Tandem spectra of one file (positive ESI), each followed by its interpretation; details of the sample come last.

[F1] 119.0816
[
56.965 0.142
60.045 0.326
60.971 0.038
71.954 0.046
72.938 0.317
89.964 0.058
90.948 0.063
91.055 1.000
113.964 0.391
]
Ion formula probably C4H11N2O2+. Much of the strong signal is not assigned to this ion. Eluted at 5.5 min.

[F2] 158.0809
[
56.965 0.038
70.066 1.000 "C4H8N+ pyrrolinium (proline/pyrrolidine immonium)"
78.998 0.154
97.008 0.437
106.992 0.135
112.076 0.258 "C6H10NO+ loss of CH2O2"
116.071 0.132 "C5H10NO2+ loss of C2H2O"
125.003 0.377
158.081 0.048 "C7H12NO3+ (precursor)"
]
[M+H]+ of C7H11NO3, probably N-acetylproline, CC(=O)N1CCCC1C(=O)O. Class: Carboxylic acids and derivatives. Confidence 0.80. Eluted at 5.6 min.
Possible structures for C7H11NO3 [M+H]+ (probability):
- 80% N-acetylproline, CC(=O)N1CCCC1C(=O)O
- 3% 2-acetamidopent-4-enoic acid, C=CCC(NC(C)=O)C(=O)O
- 17% not listed

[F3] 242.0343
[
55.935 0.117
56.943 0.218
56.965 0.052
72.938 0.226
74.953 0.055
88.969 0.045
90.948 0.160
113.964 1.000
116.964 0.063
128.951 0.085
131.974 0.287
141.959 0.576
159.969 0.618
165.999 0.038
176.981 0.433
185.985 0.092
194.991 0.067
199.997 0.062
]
Reads as inorganic or metal-containing ion. Confidence 0.80. Eluted at 5.6 min.

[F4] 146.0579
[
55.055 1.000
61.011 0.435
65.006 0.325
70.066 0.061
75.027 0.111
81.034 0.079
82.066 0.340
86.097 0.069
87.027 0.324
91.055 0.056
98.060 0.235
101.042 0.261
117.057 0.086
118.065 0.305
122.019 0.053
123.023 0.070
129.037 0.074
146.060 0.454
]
Small ions: 98.060 C5H8NO+, 91.055 C7H7+, 82.066 C5H8N+, 81.034 C5H5O+, 70.066 C4H8N+, 55.055 C4H7+. Eluted at 5.6 min.

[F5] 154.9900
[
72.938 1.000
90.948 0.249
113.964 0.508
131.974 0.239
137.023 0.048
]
Reads as inorganic or metal-containing ion. Confidence 0.80. Eluted at 5.6 min.

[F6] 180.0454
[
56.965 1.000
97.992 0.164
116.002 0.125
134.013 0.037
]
Likely calcium adduct ion: CaC6H10N3O+. Confidence 0.94. Eluted at 5.6 min.

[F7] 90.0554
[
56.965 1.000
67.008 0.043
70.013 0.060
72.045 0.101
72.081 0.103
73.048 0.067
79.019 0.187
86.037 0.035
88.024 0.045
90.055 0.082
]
Ion C3H8NO2+, likely [M+H]+ of C3H7NO2; structure open. Much of the strong signal is not assigned to this ion. Eluted at 5.6 min.

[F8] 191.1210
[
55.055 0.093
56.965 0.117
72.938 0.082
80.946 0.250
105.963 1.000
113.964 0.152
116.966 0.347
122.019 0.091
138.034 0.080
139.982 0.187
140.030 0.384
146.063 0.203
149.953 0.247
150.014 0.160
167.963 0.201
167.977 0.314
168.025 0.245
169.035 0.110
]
Neutral losses: C2H7N to 146.063. Small ions: 55.055 C4H7+. Eluted at 5.6 min.

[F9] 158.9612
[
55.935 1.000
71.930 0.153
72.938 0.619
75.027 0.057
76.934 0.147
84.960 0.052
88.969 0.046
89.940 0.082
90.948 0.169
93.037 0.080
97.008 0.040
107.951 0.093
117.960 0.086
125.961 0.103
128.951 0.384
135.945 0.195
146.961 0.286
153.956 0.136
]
Reads as inorganic or metal-containing ion. Confidence 0.80. Eluted at 5.6 min.

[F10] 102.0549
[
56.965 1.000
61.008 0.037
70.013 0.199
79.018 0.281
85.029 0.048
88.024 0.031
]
Ion formula probably C4H8NO2+. Much of the strong signal is not assigned to this ion. Eluted at 5.6 min.

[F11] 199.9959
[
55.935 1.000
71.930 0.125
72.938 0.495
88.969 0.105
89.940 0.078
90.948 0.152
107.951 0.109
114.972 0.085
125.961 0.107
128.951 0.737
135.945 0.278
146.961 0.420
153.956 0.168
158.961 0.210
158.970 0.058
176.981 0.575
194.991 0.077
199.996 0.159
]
Reads as inorganic or metal-containing ion. Confidence 0.80. Eluted at 5.7 min.

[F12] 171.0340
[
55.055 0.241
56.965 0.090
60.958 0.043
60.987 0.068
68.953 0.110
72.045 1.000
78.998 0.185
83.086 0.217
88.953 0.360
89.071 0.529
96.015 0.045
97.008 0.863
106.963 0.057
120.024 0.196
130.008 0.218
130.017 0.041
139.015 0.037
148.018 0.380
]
Small ions: 55.055 C4H7+. Eluted at 5.7 min.

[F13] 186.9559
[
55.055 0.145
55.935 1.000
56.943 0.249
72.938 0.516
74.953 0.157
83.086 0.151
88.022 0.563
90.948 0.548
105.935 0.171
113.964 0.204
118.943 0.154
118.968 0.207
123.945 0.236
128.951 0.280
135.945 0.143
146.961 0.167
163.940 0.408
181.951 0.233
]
Reads as inorganic or metal-containing ion. Confidence 0.80. Eluted at 5.7 min.

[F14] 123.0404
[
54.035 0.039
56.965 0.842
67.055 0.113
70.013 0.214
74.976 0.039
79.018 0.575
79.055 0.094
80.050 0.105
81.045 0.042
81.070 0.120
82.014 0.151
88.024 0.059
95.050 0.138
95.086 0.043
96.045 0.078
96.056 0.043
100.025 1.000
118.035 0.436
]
Likely magnesium adduct ion: MgC4H7N2O+. A better scan would help confirm this. Confidence 0.90. Eluted at 5.7 min.

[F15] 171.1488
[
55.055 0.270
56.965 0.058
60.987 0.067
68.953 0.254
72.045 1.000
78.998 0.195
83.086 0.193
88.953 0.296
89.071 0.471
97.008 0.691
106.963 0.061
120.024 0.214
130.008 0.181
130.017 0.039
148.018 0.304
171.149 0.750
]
[M+H]+ of C9H18N2O; best candidate, uncertain: 3-Cyclohexyl-1,1-dimethylurea, CN(C)C(=O)NC1CCCCC1. Eluted at 5.7 min.

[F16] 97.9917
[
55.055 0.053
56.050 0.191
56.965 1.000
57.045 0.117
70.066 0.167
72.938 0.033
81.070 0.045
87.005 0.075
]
No confident match or formula. Eluted at 5.7 min.

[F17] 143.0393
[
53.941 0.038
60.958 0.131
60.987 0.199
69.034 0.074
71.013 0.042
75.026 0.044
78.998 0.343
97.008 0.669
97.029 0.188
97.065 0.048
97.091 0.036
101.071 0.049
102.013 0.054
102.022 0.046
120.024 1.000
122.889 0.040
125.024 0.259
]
Small ions: 69.034 C4H5O+. Eluted at 5.7 min.

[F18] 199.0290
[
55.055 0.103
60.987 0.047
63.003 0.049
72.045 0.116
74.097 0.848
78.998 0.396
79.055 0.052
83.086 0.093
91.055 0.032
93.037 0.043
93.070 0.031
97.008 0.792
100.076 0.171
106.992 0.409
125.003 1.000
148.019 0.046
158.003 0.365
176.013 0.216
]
Small ions: 79.055 C6H7+, 72.045 C3H6NO+, 55.055 C4H7+. Eluted at 5.7 min.

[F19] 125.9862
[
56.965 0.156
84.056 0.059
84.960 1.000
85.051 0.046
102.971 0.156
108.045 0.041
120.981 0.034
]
Likely calcium adduct ion: CaC3H4NO2+. Confidence 0.65. Eluted at 5.7 min.

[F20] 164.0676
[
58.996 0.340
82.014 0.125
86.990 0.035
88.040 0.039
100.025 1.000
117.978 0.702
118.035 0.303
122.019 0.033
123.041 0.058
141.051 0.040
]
Likely magnesium adduct ion: MgC8H12O2+. Confidence 0.73. Eluted at 5.7 min.

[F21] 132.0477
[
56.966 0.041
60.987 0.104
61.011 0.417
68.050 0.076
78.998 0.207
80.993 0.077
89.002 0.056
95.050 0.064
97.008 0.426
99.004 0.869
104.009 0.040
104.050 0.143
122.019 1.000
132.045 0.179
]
Ion formula probably C5H10NOS+. Much of the strong signal is not assigned to this ion. Eluted at 5.8 min.

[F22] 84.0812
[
53.003 0.079
56.050 1.000 "C3H6N+ loss of C2H4"
71.104 0.072
76.957 0.079
84.081 0.081 "C5H10N+ (precursor)"
]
Ion formula probably C5H10N+. Confidence 0.56. Eluted at 5.8 min.

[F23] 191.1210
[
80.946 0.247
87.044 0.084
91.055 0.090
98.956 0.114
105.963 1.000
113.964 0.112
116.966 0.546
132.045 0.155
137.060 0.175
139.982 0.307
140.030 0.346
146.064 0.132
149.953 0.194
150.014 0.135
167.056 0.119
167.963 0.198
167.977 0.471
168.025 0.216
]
Neutral losses: C2H7N to 146.064. Eluted at 5.8 min.

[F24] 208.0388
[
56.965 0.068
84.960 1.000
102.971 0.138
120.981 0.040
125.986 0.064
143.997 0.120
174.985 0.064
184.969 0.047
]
Reads as inorganic or metal-containing ion. Confidence 0.80. Eluted at 5.8 min.

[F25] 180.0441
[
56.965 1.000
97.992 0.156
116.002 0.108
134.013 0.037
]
Likely calcium adduct ion: CaC6H10N3O+. Confidence 0.90. Eluted at 5.8 min.

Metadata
Organism or sample type: Arabidopsis thaliana
Acquired on: Q Exactive
Study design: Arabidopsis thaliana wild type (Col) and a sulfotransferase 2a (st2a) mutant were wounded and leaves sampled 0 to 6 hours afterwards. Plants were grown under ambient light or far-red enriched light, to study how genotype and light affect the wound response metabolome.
Treatment: wounding
Time: 3 h after wounding
Extract: methanol-water (1:1)
Material: leaves
Method: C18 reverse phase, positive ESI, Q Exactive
Setting: far-red enriched light
Genotype: sulfotransferase 2a mutant
Title: Athaliana WT mutant 0-6h positive mode
